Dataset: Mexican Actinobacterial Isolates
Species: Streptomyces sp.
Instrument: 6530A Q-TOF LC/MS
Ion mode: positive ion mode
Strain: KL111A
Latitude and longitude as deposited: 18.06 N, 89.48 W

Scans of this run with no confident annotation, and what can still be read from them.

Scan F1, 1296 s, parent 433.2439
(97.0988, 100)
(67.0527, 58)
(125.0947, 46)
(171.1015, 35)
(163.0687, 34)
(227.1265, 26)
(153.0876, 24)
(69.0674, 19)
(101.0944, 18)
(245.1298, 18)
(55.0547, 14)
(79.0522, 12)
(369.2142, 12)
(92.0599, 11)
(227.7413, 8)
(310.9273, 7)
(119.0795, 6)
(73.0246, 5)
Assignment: Ion formula C21H37O9+; adduct and structure open. Likely class: Glycerolipids. A better scan would help confirm this. Confidence 0.97.
Annotated peaks: 369.2142 C16H33O9+ (loss of C5H4); 227.1265 C12H19O4+; 171.1015 C9H15O3+; 125.0947 C8H13O+; 101.0944 C6H13O+; 79.0522 C6H7+; 67.0527 C5H7+; 55.0547 C4H7+

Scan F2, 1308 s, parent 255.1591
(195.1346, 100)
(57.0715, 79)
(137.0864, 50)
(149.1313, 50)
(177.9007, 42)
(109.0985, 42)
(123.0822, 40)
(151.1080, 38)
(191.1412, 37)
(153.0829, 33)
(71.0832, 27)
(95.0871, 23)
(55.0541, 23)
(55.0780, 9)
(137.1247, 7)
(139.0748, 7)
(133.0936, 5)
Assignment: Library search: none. No confident formula. Losses from the precursor: CH2O2 + H2O to 191.1412. Low-mass fragments fit 95.0871 C7H11+, 57.0715 C4H9+, 55.0541 C4H7+.

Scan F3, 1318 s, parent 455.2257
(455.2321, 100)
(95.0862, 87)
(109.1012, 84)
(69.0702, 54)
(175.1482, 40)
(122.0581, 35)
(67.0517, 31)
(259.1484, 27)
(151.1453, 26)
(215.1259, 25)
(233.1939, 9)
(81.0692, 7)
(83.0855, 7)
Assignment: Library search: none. Formula candidates: C21H36NaO9+ (96% of fragment height). Low-mass fragments fit 95.0862 C7H11+, 83.0855 C6H11+, 69.0702 C5H9+.

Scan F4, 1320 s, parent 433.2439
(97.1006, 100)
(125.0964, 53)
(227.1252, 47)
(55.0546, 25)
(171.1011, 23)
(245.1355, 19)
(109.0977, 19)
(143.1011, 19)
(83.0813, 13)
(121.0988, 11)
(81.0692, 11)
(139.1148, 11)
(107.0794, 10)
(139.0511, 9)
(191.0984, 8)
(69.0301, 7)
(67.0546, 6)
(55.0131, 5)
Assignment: Ion formula probably C21H37O9+. Another ion of the same compound would help confirm this. Confidence 0.75.
Annotated peaks: 245.1355 C12H21O5+; 227.1252 C12H19O4+; 171.1011 C9H15O3+; 125.0964 C8H13O+; 97.1006 C7H13+; 81.0692 C6H9+; 67.0546 C5H7+; 55.0546 C4H7+

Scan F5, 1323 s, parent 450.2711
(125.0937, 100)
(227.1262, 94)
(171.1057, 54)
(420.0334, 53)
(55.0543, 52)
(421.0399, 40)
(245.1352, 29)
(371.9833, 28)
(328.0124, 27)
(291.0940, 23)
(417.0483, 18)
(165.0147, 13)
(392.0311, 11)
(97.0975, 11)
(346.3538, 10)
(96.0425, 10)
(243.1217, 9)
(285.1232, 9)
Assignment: Ion formula probably C21H40NO9+. Some main peaks are unassigned, so the spectrum may be mixed.

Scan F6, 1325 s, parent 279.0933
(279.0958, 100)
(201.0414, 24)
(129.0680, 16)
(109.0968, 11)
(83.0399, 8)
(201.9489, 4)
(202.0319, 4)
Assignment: Ion formula probably C18H16OP+. A better scan would help confirm this.

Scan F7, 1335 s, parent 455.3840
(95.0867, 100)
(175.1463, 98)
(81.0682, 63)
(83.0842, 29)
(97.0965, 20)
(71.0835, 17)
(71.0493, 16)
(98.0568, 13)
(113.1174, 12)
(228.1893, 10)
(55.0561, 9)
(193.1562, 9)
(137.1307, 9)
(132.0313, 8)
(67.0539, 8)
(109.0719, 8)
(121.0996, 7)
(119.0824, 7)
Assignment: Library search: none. Formula candidates: C26H51N2O4+ (79% of fragment height). Low-mass fragments fit 95.0867 C7H11+, 83.0842 C6H11+, 71.0835 C5H11+.

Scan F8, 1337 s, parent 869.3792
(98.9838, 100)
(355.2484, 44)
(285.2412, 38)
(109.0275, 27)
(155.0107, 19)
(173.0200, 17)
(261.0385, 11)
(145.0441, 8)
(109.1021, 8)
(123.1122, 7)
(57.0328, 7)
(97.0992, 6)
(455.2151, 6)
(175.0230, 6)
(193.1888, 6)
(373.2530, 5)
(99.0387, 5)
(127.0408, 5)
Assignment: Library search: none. No confident formula. Low-mass fragments fit 109.1021 C8H13+, 97.0992 C7H13+, 57.0328 C3H5O+.

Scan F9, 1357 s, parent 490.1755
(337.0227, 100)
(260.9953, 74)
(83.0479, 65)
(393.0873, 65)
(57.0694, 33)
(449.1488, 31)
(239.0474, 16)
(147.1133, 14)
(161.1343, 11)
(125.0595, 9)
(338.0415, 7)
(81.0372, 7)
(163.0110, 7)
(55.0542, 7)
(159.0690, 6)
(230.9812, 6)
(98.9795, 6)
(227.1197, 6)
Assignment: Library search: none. No confident formula. Low-mass fragments fit 57.0694 C4H9+, 55.0542 C4H7+.

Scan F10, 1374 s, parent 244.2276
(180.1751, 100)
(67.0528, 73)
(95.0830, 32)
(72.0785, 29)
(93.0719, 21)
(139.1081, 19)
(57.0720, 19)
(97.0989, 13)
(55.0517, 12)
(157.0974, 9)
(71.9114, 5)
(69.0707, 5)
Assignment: C14H30NO2+; most likely C14H29NO2 as [M+H]+. No structure assigned. Confidence 0.87.
Annotated peaks: 180.1751 C12H22N+ (loss of C2H8O2); 69.0707 C5H9+; 67.0528 C5H7+

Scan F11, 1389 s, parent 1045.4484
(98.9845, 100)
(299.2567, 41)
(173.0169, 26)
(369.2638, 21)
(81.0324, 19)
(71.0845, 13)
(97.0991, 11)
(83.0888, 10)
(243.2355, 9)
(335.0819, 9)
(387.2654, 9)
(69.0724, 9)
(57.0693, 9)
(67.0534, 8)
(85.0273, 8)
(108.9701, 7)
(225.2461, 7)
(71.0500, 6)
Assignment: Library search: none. No confident formula. Low-mass fragments fit 97.0991 C7H13+, 71.0845 C5H11+, 57.0693 C4H9+.

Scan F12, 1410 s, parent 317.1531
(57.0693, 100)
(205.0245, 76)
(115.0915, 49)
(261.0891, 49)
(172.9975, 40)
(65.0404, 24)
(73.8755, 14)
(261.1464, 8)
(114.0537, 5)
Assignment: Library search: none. No confident formula. Losses from the precursor: C4H8 to 261.0891. Low-mass fragments fit 57.0693 C4H9+.

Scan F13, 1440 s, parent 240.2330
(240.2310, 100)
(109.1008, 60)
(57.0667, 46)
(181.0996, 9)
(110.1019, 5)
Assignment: Ion formula probably C15H30NO+. Confidence 0.90.
Annotated peaks: 240.2310 precursor; 109.1008 C8H13+

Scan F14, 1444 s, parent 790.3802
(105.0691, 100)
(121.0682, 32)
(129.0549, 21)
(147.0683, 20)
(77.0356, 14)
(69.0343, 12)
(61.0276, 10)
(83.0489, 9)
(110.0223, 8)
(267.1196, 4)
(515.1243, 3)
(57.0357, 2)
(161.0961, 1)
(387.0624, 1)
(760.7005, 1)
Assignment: C44H56NO12+; most likely C22H26O6 as [2M+NH4]+. No structure assigned. Another ion of the same compound would help confirm this. Confidence 0.86.
Annotated peaks: 267.1196 C14H19O5+; 129.0549 C6H9O3+; 110.0223 C5H4NO2+; 105.0691 C8H9+; 83.0489 C5H7O+; 69.0343 C4H5O+; 61.0276 C2H5O2+

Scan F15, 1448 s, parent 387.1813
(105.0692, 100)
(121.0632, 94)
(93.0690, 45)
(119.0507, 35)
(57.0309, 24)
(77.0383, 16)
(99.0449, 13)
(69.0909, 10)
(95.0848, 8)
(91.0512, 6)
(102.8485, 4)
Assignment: C22H27O6+; most likely C22H26O6 as [M+H]+. No structure assigned. Confidence 0.87.
Annotated peaks: 121.0632 C8H9O+; 119.0507 C8H7O+; 105.0692 C8H9+; 99.0449 C5H7O2+; 95.0848 C7H11+; 93.0690 C7H9+; 77.0383 C6H5+
Chance of each structure for C22H26O6 [M+H]+: Cc1ccc(C2OC3COC(c4ccc(C)cc4)OC3C(C(O)CO)O2)cc1, p=51%; Cc1ccc(C2OCC(C3OC(c4ccc(C)cc4)OC3C(O)CO)O2)cc1, p=5%; Cc1ccc(C2OCC(C(O)C(O)C3COC(c4ccc(C)cc4)O3)O2)cc1, p=4%; none of these, p=40%

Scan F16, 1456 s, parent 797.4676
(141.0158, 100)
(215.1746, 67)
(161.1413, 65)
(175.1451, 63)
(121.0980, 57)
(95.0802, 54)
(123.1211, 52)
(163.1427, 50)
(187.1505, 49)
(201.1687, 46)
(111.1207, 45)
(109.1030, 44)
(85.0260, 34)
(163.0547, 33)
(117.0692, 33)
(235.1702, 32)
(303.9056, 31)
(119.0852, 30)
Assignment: Ion formula C42H69O14+; adduct and structure open. Some main peaks are unassigned, so the spectrum may be mixed.

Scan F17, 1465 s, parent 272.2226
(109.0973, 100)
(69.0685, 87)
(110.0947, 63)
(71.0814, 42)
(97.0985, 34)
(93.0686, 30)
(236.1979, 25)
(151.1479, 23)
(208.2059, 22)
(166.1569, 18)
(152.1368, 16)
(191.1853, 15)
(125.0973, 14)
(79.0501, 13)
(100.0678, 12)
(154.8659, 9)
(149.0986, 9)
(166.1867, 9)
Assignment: Ion formula probably C15H30NO3+. Confidence 0.79.
Annotated peaks: 236.1979 C15H26NO+ (loss of 2 H2O); 208.2059 C14H26N+ (loss of CH2O2 + H2O); 166.1569 C11H20N+; 151.1479 C11H19+; 125.0973 C8H13O+; 110.0947 C7H12N+; 93.0686 C7H9+; 69.0685 C5H9+

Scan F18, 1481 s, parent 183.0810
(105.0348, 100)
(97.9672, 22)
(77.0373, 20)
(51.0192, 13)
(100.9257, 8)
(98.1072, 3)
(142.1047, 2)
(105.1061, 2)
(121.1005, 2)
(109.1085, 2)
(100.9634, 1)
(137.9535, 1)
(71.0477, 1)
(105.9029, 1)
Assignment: [M+H]+ of C13H10O, probably Benzophenone, O=C(c1ccccc1)c1ccccc1. Likely class: Benzene and substituted derivatives. Confidence 0.83.
Annotated peaks: 105.0348 C7H5O+ benzoyl; 77.0373 C6H5+ phenyl
Chance of each structure for C13H10O [M+H]+: Benzophenone, O=C(c1ccccc1)c1ccccc1, p=83%; none of these, p=17%

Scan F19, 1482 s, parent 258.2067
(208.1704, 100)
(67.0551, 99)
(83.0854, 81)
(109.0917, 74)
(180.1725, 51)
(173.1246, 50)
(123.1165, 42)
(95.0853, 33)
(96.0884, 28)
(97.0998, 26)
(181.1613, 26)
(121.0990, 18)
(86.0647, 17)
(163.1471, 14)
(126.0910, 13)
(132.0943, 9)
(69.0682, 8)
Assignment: Ion formula probably C14H28NO3+. Confidence 0.64.
Annotated peaks: 208.1704 C13H22NO+ (loss of CH6O2); 180.1725 C12H22N+ (loss of C2H6O3); 163.1471 C12H19+ (loss of C2H9NO3); 126.0910 C7H12NO+; 123.1165 C9H15+; 121.0990 C9H13+; 97.0998 C7H13+; 95.0853 C7H11+; 83.0854 C6H11+; 69.0682 C5H9+; 67.0551 C5H7+

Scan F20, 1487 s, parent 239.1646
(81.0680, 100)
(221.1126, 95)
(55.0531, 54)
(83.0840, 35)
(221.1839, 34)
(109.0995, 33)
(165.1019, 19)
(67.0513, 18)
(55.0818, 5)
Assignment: Ion formula probably C14H23O3+. A better scan would help confirm this. Confidence 0.85.
Annotated peaks: 109.0995 C8H13+; 83.0840 C6H11+; 81.0680 C6H9+; 55.0531 C4H7+

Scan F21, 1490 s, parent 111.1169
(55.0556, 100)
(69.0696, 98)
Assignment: Ion formula C8H15+; adduct and structure open. Confidence 1.00.
Annotated peaks: 69.0696 C5H9+ (loss of C3H6); 55.0556 C4H7+ (loss of C4H8)

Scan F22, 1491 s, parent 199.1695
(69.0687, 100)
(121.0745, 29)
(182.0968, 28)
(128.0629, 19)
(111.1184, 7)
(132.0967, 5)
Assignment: C12H23O2+; most likely C12H22O2 as [M+H]+. No structure assigned. Confidence 0.74.
Annotated peaks: 111.1184 C8H15+ (loss of C4H8O2); 69.0687 C5H9+
Chance of each structure: 5-Dodecanolide, CCCCCCCC1CCCC(=O)O1 as [M+H]+, p=21%; CC(C)C(=O)OCC(C)(C)C(O)C(C)C as [M+H-H2O]+, p=4%; none of these, p=75%

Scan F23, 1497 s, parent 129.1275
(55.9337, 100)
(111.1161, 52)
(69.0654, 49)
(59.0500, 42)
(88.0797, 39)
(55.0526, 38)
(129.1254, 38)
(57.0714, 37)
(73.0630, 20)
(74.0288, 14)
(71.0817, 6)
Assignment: C8H17O+; most likely C8H16O as [M+H]+. No structure assigned.

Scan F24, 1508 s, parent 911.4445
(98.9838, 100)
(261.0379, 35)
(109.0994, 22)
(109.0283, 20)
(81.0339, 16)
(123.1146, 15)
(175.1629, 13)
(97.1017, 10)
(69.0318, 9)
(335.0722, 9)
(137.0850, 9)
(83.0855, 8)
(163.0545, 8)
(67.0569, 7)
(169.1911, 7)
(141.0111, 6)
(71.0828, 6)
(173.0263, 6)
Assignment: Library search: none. No confident formula. Low-mass fragments fit 97.1017 C7H13+, 83.0855 C6H11+.

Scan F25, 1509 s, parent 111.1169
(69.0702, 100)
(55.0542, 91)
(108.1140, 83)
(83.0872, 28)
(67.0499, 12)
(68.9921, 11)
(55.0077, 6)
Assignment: Ion formula C8H15+; adduct and structure open. A better scan would help confirm this. Confidence 0.96.
Annotated peaks: 83.0872 C6H11+ (loss of C2H4); 69.0702 C5H9+ (loss of C3H6); 55.0542 C4H7+ (loss of C4H8)
